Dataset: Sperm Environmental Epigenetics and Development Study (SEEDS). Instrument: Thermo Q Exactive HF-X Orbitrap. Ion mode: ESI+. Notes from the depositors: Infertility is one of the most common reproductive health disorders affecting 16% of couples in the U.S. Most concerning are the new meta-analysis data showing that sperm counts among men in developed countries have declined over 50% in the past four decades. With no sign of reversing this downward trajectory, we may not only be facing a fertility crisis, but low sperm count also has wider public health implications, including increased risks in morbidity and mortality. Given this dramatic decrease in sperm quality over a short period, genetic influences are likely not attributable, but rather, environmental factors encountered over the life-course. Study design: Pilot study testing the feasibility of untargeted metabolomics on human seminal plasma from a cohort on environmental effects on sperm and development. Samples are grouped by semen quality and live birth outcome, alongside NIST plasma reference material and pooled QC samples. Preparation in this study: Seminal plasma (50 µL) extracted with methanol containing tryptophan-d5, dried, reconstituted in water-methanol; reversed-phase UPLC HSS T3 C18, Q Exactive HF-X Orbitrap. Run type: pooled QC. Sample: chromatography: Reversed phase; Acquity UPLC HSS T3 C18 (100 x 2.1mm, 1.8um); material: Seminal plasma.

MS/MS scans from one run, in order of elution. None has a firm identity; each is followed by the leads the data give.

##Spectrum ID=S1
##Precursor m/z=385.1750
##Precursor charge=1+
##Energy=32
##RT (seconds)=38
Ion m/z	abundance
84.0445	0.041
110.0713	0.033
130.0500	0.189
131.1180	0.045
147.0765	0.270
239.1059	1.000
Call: Fragments with one fitting formula: 147.0765 C5H11N2O3+, 130.0500 C5H8NO3+. Formula candidates: C15H26N6O4P+ (100% of fragment height).

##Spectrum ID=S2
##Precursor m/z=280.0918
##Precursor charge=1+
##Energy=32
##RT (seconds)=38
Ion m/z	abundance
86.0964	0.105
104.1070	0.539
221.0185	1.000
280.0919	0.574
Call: [M+Na]+ of C8H20NO6P, probably Glycero-3-phosphocholine, C[N+](C)(C)CCOP(=O)([O-])OCC(O)CO. Class: Glycerophospholipids. Confidence 0.80.
Structure candidates for C8H20NO6P [M+Na]+, most likely first: 0.80 Glycero-3-phosphocholine, C[N+](C)(C)CCOP(=O)([O-])OCC(O)CO | 0.20 none of these
Peak formulas, by exact mass: 86.0964 C5H12N+ (loss of C3H8NaO6P) | 104.1070 C5H14NO+ choline | 221.0185 C5H11NaO6P+ (*CCOP(=O)([O-])OCC(O)CO) | 280.0919 C8H20NNaO6P+ precursor

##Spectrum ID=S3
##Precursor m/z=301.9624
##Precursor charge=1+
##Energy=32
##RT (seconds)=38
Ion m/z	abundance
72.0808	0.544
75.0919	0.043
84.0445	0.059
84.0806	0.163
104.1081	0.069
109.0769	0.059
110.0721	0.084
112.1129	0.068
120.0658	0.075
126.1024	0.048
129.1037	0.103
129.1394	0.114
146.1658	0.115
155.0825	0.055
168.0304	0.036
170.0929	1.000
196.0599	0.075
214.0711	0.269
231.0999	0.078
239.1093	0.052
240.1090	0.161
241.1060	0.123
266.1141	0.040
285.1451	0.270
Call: Fragments with one fitting formula: 84.0806 C5H10N+, 84.0445 C4H6NO+, 72.0808 C4H10N+.

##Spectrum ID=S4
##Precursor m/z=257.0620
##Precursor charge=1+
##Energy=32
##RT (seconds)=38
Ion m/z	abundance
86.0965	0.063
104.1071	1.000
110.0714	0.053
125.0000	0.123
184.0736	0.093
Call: No annotation.

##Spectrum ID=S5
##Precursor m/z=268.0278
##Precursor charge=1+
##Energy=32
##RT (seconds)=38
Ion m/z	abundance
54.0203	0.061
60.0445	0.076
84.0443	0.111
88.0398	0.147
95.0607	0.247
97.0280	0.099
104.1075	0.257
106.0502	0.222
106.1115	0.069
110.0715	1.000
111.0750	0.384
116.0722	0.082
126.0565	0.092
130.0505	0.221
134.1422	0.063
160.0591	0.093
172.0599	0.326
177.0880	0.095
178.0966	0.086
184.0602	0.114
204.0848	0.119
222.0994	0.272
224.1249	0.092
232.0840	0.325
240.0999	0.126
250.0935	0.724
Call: Fragments with one fitting formula: 130.0505 C5H8NO3+, 88.0398 C3H6NO2+, 84.0443 C4H6NO+, 60.0445 C2H6NO+.

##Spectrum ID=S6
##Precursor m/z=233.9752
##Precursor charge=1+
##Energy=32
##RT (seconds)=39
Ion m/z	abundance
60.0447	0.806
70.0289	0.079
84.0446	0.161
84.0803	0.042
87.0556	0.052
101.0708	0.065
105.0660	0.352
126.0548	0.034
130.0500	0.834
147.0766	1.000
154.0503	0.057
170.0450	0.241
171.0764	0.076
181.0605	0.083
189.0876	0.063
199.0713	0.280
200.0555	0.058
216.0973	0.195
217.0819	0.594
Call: No confident match or formula.

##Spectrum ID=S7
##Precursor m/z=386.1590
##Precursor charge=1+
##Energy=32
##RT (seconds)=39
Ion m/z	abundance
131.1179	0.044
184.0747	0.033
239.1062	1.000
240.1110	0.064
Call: Formula candidates: C13H28N3O8S+ (85% of fragment height).

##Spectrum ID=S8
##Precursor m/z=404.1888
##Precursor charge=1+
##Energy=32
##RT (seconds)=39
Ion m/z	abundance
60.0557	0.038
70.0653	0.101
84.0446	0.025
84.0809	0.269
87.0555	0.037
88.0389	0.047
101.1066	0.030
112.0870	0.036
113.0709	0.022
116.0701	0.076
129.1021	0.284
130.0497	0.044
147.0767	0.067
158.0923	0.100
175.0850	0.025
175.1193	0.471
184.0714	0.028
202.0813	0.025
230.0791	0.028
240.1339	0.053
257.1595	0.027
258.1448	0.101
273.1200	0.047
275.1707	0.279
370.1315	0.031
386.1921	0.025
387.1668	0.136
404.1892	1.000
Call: [M+H]+ of C14H25N7O7; a weak lead is Asn-Asp-Arg, NC(=O)CC(N)C(=O)NC(CC(=O)O)C(=O)NC(CCCN=C(N)N)C(=O)O or something close to it. Class: Polypeptides. A better scan would help confirm this. Confidence 0.51.
Structure candidates for C14H25N7O7 [M+H]+, most likely first: 0.37 Asn-Asp-Arg, NC(=O)CC(N)C(=O)NC(CC(=O)O)C(=O)NC(CCCN=C(N)N)C(=O)O | 0.63 none of these
Peak formulas, by exact mass: 70.0653 C4H8N+ | 84.0446 C4H6NO+ | 84.0809 C5H10N+ | 87.0555 C3H7N2O+ | 88.0389 C3H6NO2+ | 101.1066 C5H13N2+ | 112.0870 C5H10N3+ | 113.0709 C5H9N2O+ | 116.0701 C5H10NO2+ | 129.1021 C6H13N2O+ | 130.0497 C5H8NO3+ | 147.0767 C5H11N2O3+ | 158.0923 C6H12N3O2+ | 175.1193 C6H15N4O2+ | 184.0714 C7H10N3O3+ | 240.1339 C11H18N3O3+ (loss of C3H8N4O4) | 258.1448 C11H20N3O4+ (loss of C3H6N4O3) | 273.1200 C10H17N4O5+ (loss of C4H9N3O2) | 275.1707 C11H23N4O4+ (loss of C3H3N3O3) | 404.1892 C14H26N7O7+ precursor

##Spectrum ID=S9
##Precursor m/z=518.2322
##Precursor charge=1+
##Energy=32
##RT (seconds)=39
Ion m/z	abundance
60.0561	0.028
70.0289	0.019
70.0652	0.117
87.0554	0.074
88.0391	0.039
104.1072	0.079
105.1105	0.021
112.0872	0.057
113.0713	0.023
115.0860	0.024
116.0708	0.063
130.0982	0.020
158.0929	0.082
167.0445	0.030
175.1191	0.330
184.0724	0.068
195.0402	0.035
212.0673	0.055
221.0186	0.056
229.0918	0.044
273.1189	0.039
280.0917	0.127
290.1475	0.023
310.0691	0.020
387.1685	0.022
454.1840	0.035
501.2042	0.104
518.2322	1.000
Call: Best ion formula, uncertain: C18H40N5O8S2+. Another ion of the same compound would help confirm this. Confidence 0.84.
Peak formulas, by exact mass: 70.0289 C3H4NO+ | 70.0652 C4H8N+ | 87.0554 C3H7N2O+ | 88.0391 C3H6NO2+ | 104.1072 C5H14NO+ | 112.0872 C5H10N3+ | 113.0713 C5H9N2O+ | 115.0860 C5H11N2O+ | 116.0708 C5H10NO2+ | 130.0982 C5H12N3O+ | 158.0929 C6H12N3O2+ | 167.0445 C7H7N2O3+ | 175.1191 C6H15N4O2+ | 184.0724 C7H10N3O3+ | 195.0402 C8H7N2O4+ | 212.0673 C8H10N3O4+ | 229.0918 C7H17O8+ | 273.1189 C10H17N4O5+ | 290.1475 C11H24N5S2+ | 501.2042 C18H37N4O8S2+ (loss of NH3) | 518.2322 C18H40N5O8S2+ precursor

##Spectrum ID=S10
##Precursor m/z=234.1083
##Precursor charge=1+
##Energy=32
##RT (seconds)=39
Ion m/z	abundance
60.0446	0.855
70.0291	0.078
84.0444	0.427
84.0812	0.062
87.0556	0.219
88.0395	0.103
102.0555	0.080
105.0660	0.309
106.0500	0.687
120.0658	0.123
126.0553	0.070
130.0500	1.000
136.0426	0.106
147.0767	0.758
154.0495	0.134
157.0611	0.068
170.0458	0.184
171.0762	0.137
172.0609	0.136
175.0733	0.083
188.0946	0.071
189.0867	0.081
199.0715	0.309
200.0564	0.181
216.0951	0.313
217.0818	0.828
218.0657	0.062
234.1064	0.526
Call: Losses from the precursor: NH3 to 217.0818, H2O + NH3 to 199.0715, C5H7NO3 to 105.0660. Fragments with one fitting formula: 172.0609 C7H10NO4+, 171.0762 C7H11N2O3+, 157.0611 C6H9N2O3+, 147.0767 C5H11N2O3+, 130.0500 C5H8NO3+, 126.0553 C6H8NO2+, 120.0658 C4H10NO3+, 106.0500 C3H8NO3+, 105.0660 C3H9N2O2+, 102.0555 C4H8NO2+, 88.0395 C3H6NO2+, 87.0556 C3H7N2O+, 84.0444 C4H6NO+, 70.0291 C3H4NO+, 60.0446 C2H6NO+.

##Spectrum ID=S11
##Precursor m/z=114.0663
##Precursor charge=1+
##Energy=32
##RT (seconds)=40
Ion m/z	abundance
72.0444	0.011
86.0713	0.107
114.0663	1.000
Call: [M+H]+ of C4H7N3O; best candidate, uncertain: Creatinine, CN1CC(=O)NC1=N. Confidence 0.59.
Structure candidates for C4H7N3O [M+H]+, most likely first: 0.59 Creatinine, CN1CC(=O)NC1=N | 0.41 none of these
Peak formulas, by exact mass: 72.0444 C3H6NO+ (loss of CH2N2) | 86.0713 C3H8N3+ (loss of CO) | 114.0663 C4H8N3O+ precursor

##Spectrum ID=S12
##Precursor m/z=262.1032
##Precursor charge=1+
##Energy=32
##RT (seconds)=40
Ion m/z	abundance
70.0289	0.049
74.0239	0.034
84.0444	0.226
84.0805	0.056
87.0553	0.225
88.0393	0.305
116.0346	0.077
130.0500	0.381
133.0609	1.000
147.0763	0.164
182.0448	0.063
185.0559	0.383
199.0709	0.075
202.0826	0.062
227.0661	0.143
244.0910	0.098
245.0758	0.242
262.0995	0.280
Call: [M+H]+ of C9H15N3O6; a weak lead is NC(=O)CCC(NC(=O)CC(N)C(=O)O)C(=O)O or something close to it. Confidence 0.51.
Structure candidates for C9H15N3O6 [M+H]+, most likely first: 0.27 NC(=O)CCC(NC(=O)CC(N)C(=O)O)C(=O)O | 0.12 aspartylglutamine, NC(=O)CCC(NC(=O)C(N)CC(=O)O)C(=O)O | 0.06 gamma-Glutamylasparagine, NC(=O)CC(NC(=O)CCC(N)C(=O)O)C(=O)O | 0.55 none of these
Peak formulas, by exact mass: 70.0289 C3H4NO+ (loss of C6H12N2O5) | 84.0444 C4H6NO+ (loss of C5H10N2O5) | 84.0805 C5H10N+ (loss of C4H6N2O6) | 87.0553 C3H7N2O+ (loss of C6H9NO5) | 88.0393 C3H6NO2+ (loss of C6H10N2O4) | 116.0346 C4H6NO3+ (loss of C5H10N2O3) | 130.0500 C5H8NO3+ (loss of C4H8N2O3) | 133.0609 C4H9N2O3+ (loss of C5H7NO3) | 147.0763 C5H11N2O3+ (loss of C4H5NO3) | 182.0448 C8H8NO4+ (loss of CH8N2O2) | 185.0559 C7H9N2O4+ (loss of C2H7NO2) | 199.0709 C8H11N2O4+ (loss of CH5NO2) | 202.0826 C7H12N3O4+ (loss of C2H4O2) | 227.0661 C9H11N2O5+ (loss of H2O + NH3)

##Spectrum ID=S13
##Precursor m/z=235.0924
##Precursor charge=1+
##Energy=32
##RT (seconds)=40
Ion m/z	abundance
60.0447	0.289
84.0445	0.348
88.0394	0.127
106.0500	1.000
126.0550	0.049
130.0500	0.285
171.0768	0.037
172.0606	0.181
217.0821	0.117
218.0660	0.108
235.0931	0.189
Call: [M+H]+ of C8H14N2O6; a weak lead is H-glu-ser-oh, NC(CCC(=O)O)C(=O)NC(CO)C(=O)O or something close to it. Class: Carboxylic acids and derivatives. Confidence 0.67.
Structure candidates for C8H14N2O6 [M+H]+, most likely first: 0.67 H-glu-ser-oh, NC(CCC(=O)O)C(=O)NC(CO)C(=O)O | 0.03 NC(CCC(=O)NC(CO)C(=O)O)C(=O)O | 0.30 none of these
Peak formulas, by exact mass: 60.0447 C2H6NO+ (loss of C6H9NO5) | 84.0445 C4H6NO+ (loss of C4H9NO5) | 88.0394 C3H6NO2+ (loss of C5H9NO4) | 106.0500 C3H8NO3+ (loss of C5H7NO3) | 126.0550 C6H8NO2+ (loss of C2H7NO4) | 130.0500 C5H8NO3+ (loss of C3H7NO3) | 172.0606 C7H10NO4+ (loss of CH5NO2) | 217.0821 C8H13N2O5+ (loss of H2O) | 218.0660 C8H12NO6+ (loss of NH3) | 235.0931 C8H15N2O6+ precursor

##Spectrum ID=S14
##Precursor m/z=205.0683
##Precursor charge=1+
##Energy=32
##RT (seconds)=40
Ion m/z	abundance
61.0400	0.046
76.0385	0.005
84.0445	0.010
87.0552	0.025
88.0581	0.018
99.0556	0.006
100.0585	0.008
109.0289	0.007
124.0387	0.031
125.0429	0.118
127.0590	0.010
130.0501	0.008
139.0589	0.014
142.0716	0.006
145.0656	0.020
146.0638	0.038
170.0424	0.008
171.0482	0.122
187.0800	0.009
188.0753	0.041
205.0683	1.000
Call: Ion formula C6H14NaO6+; adduct and structure open. Another ion of the same compound would help confirm this.

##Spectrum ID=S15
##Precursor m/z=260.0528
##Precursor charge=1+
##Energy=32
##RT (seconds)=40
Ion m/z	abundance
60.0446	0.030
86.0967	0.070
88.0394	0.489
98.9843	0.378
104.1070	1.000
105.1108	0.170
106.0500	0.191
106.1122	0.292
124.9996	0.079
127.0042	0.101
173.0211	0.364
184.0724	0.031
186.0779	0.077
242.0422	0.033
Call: [M+H]+ of C6H14NO8P, probably glycero-3-phosphoserine, NC(COP(=O)(O)OCC(O)CO)C(=O)O. Class: Glycerophospholipids. Confidence 0.74. The spectrum may be mixed.
Structure candidates for C6H14NO8P [M+H]+, most likely first: 0.74 glycero-3-phosphoserine, NC(COP(=O)(O)OCC(O)CO)C(=O)O | 0.05 NC(COP(=O)(O)OC(CO)CO)C(=O)O | 0.21 none of these
Peak formulas, by exact mass: 86.0967 C5H12N+ (loss of CH3O8P) | 88.0394 C3H6NO2+ (loss of C3H9O6P) | 98.9843 H4O4P+ (loss of C6H11NO4) | 104.1070 C5H14NO+ (loss of CHO7P) | 106.0500 C3H8NO3+ (loss of C3H7O5P) | 124.9996 C2H6O4P+ (loss of C4H9NO4) | 173.0211 C3H10O6P+ (loss of C3H5NO2)

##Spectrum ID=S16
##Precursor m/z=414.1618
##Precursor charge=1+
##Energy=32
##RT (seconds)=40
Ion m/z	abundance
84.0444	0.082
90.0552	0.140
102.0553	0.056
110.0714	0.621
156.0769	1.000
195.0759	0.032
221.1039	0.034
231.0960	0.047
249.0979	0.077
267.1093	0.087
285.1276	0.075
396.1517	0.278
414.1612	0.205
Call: [M+H]+ of C16H23N5O8; a weak lead is NC(CCC(=O)O)C(=O)NC(CCC(=O)O)C(=O)NC(Cc1cnc[nH]1)C(=O)O or something close to it. Class: Polypeptides. Confidence 0.63.
Structure candidates for C16H23N5O8 [M+H]+, most likely first: 0.63 NC(CCC(=O)O)C(=O)NC(CCC(=O)O)C(=O)NC(Cc1cnc[nH]1)C(=O)O | 0.37 none of these
Peak formulas, by exact mass: 84.0444 C4H6NO+ | 90.0552 C3H8NO2+ | 102.0553 C4H8NO2+ | 110.0714 C5H8N3+ | 156.0769 C6H10N3O2+ | 267.1093 C11H15N4O4+ (loss of C5H9NO4) | 396.1517 C16H22N5O7+ (loss of H2O) | 414.1612 C16H24N5O8+ precursor

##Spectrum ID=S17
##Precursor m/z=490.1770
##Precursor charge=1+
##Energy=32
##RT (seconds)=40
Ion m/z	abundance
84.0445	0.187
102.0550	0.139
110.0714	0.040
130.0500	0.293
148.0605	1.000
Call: Reads as magnesium adduct ion (MgC17H30N4O11+). Confidence 0.56.

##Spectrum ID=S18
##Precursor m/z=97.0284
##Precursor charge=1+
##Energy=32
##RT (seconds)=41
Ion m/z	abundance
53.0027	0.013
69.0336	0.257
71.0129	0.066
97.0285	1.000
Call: Ion C5H5O2+, likely [M+H]+ of C5H4O2; structure open. Confidence 0.87.
Structure candidates for C5H4O2 [M+H]+, most likely first: 0.27 4-Pyrone, O=c1ccocc1 | 0.05 2,5-dioxabicyclo[4.1.0]hepta-1(6),3-diene, C1=COC2=C(C2)O1 | 0.68 none of these
Peak formulas, by exact mass: 53.0027 C3HO+ (loss of C2H4O) | 69.0336 C4H5O+ (loss of CO) | 71.0129 C3H3O2+ (loss of C2H2) | 97.0285 C5H5O2+ precursor

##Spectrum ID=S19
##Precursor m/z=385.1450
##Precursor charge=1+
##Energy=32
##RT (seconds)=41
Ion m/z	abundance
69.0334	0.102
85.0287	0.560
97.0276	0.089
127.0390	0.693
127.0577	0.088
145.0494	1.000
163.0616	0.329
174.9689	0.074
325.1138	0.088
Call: Best ion formula, uncertain: C13H25N2O11+. Class: Organooxygen compounds. Confidence 0.63.
Peak formulas, by exact mass: 69.0334 C4H5O+ | 85.0287 C4H5O2+ | 97.0276 C5H5O2+ | 127.0390 C6H7O3+ | 145.0494 C6H9O4+ | 325.1138 C12H21O10+ (loss of CH4N2O)
